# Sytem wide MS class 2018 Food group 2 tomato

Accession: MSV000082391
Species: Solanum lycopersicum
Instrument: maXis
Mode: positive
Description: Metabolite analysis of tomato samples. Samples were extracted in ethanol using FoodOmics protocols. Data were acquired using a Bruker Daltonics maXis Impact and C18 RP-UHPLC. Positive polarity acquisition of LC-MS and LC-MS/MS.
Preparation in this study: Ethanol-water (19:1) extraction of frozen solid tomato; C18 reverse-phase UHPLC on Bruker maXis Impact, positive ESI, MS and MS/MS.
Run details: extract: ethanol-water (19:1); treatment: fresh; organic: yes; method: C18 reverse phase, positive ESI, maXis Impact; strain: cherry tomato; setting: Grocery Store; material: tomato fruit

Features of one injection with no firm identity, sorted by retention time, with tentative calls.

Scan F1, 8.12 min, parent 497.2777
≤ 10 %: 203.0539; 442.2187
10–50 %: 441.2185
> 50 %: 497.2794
Ion C28H43NaO4P+, likely [M+Na]+ of C28H43O4P; structure open. Another ion of the same compound would help confirm this. Confidence 0.80.
Fragment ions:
- m/z 441.2185 C24H35NaO4P+
- m/z 497.2794 C28H43NaO4P+ (precursor)

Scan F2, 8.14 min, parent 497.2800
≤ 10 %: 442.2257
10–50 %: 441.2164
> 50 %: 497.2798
Composition C28H43NaO4P+; not identified further. Another ion of the same compound would help confirm this.

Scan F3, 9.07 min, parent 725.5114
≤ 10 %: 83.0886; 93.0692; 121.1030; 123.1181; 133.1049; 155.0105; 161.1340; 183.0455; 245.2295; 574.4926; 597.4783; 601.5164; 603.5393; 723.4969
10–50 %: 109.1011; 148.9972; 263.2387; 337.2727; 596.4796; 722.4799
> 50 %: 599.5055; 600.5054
Tentatively CCCCCC=CCC=CCCCCCCCC(=O)OCC(COP(=O)(O)OCC)OC(=O)CCCCCCCC=CCC=CCCCCC or a related isomer (C41H73O8P, [M+H]+). Likely class: Glycerophospholipids. Confidence 0.59.
Fragment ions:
- m/z 109.1011 C8H13+
- m/z 123.1181 C9H15+
- m/z 155.0105 C3H8O5P+
- m/z 161.1340 C12H17+
- m/z 183.0455 C12H7O2+
- m/z 263.2387 C18H31O+
- m/z 599.5055 C39H67O4+
- m/z 603.5393 C39H71O4+
Candidates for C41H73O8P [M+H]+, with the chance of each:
- CCCCCC=CCC=CCCCCCCCC(=O)OCC(COP(=O)(O)OCC)OC(=O)CCCCCCCC=CCC=CCCCCC, p=0.59
- CCC=CCC=CCC=CCCCCCCCCCC(=O)OC(COC(=O)CCCCCCCC=CCCCCCC)COP(=O)(O)OCC, p=0.15
- not listed, p=0.26

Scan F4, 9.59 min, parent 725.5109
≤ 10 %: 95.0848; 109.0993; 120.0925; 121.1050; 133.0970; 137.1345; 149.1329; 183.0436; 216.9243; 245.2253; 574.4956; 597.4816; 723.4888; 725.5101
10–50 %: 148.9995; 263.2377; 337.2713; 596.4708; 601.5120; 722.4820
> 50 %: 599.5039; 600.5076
Ion C41H74O8P+, likely [M+H]+ of C41H73O8P; structure open. This scan alone may not settle the call. Confidence 0.79.
Fragment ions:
- m/z 149.1329 C11H17+
- m/z 263.2377 C18H31O+
- m/z 599.5039 C39H67O4+
- m/z 725.5101 C41H74O8P+ (precursor)
Candidates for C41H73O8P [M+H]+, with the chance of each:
- CCCCCC=CCC=CCCCCCCCC(=O)OCC(COP(=O)(O)OCC)OC(=O)CCCCCCCC=CCC=CCCCCC, p=0.30
- CCC=CCC=CCC=CCCCCCCCCCC(=O)OC(COC(=O)CCCCCCCC=CCCCCCC)COP(=O)(O)OCC, p=0.05
- not listed, p=0.65

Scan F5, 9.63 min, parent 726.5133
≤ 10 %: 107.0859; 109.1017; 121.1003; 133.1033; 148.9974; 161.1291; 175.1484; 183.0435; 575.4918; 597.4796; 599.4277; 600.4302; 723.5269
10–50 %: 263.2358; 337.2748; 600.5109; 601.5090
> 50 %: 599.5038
Tentative composition C41H74O8P+. The selected precursor is its M+1 isotope peak. Confidence 0.50.

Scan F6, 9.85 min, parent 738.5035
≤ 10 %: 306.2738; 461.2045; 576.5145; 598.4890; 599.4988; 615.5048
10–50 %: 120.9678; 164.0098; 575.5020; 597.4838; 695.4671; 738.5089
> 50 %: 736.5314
Tentative composition C41H71NO8P+. The selected precursor is its M+2 isotope peak.

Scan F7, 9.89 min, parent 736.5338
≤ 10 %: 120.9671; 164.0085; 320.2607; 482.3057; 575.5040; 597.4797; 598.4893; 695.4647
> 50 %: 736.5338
Tentative composition C40H75NNaO9+. This scan alone may not settle the call. Confidence 0.73.
Fragment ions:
- m/z 164.0085 C6H5NaO4+•
- m/z 320.2607 C20H34NO2+
- m/z 597.4797 C38H63NO4+•
- m/z 736.5338 C40H75NNaO9+ (precursor)

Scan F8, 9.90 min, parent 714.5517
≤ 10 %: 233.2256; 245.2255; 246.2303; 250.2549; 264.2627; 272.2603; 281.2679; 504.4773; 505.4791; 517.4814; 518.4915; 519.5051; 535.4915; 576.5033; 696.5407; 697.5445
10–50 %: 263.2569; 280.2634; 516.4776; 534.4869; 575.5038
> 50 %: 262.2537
Tentatively the lipid HexCer 34:2;O3 (C40H75NO9, [M+H]+). Confidence 0.54.
Fragment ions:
- m/z 250.2549 C17H32N+
- m/z 262.2537 C18H32N+
- m/z 272.2603 C16H34NO2+
- m/z 575.5038 C37H67O4+
- m/z 576.5033 C36H66NO4+

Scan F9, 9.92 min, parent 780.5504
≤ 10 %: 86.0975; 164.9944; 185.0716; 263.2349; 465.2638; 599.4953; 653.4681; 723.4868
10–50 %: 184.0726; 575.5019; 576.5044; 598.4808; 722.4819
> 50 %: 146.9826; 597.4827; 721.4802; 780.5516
Ion C42H80NNaO8P+, likely [M+Na]+ of C42H80NO8P; structure open. Confidence 0.73.
Fragment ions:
- m/z 86.0975 C5H12N+
- m/z 146.9826 C2H5NaO4P+
- m/z 263.2349 C16H32NaO+
- m/z 575.5019 C35H68NaO4+
- m/z 721.4802 C39H71NaO8P+
- m/z 780.5516 C42H80NNaO8P+ (precursor)

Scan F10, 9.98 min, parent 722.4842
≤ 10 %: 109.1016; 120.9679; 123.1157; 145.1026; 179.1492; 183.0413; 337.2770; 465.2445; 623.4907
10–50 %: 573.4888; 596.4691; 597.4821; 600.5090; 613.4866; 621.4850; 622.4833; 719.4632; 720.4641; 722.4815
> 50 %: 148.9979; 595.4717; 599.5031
Tentative composition C39H71NaO8P+. The selected precursor is its M+1 isotope peak. Confidence 0.52.

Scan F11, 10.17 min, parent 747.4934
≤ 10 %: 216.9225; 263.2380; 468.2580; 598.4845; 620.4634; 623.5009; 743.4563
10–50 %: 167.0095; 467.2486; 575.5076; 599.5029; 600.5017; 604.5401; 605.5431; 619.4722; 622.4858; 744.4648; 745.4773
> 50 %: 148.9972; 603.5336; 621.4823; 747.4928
Ion C41H73NaO8P+, likely [M+Na]+ of C41H73O8P; structure open. Confidence 0.96.
Fragment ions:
- m/z 148.9972 C2H7NaO4P+
- m/z 167.0095 C2H9NaO5P+
- m/z 263.2380 C18H31O+
- m/z 575.5076 C37H67O4+
- m/z 599.5029 C37H68NaO4+
- m/z 747.4928 C41H73NaO8P+ (precursor)
Candidates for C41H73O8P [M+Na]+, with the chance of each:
- CCCCCC=CCC=CCCCCCCCC(=O)OCC(COP(=O)(O)OCC)OC(=O)CCCCCCCC=CCC=CCCCCC, p=0.30
- CCCC=CCC=CCCCCCCCC(=O)OCC(COP(=O)(O)OCC)OC(=O)CCCCCCCCCC=CCC=CCCCCC, p=0.12
- CCC=CCC=CCC=CCC=CCCC(=O)OC(COC(=O)CCCCCCCCCCCCCCCCCCC)COP(=O)(O)OCC, p=0.05
- CCCCC=CCC=CCCCCCCCC(=O)OCC(COP(=O)(O)OCC)OC(=O)CCCCCCCC=CCC=CCCCCCC, p=0.04
- not listed, p=0.49

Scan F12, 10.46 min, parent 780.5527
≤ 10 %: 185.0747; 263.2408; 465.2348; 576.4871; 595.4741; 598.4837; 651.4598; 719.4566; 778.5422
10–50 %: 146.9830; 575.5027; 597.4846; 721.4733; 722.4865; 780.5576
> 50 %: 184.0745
Tentative composition C42H80NNaO8P+. Likely class: Glycerophospholipids. Confidence 0.62.
Fragment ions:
- m/z 146.9830 C2H5NaO4P+
- m/z 575.5027 C35H68NaO4+
- m/z 722.4865 C39H72NaO8P+•
- m/z 780.5576 C42H80NNaO8P+ (precursor)

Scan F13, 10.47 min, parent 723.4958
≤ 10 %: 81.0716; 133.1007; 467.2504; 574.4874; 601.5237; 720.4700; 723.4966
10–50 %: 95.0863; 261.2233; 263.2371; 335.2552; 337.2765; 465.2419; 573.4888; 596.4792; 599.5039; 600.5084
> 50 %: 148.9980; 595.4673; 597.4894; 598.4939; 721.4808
Ion C41H72O8P+, likely [M+H]+ of C41H71O8P; structure open. Likely class: Glycerophospholipids. Another ion of the same compound would help confirm this. Confidence 0.83.
Fragment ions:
- m/z 95.0863 C7H11+
- m/z 261.2233 C18H29O+
- m/z 263.2371 C18H31O+
- m/z 337.2765 C21H37O3+
- m/z 465.2419 C25H38O6P+
- m/z 573.4888 C37H65O4+
- m/z 599.5039 C39H67O4+
- m/z 601.5237 C39H69O4+
- m/z 723.4966 C41H72O8P+ (precursor)

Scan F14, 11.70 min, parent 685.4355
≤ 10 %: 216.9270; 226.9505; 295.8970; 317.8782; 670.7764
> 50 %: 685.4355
Composition C42H63NaO4P+; not identified further. Another ion of the same compound would help confirm this.

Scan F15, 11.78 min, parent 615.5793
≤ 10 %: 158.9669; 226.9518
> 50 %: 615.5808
Reads as inorganic or metal-containing ion. This scan alone may not settle the call. Confidence 0.78.
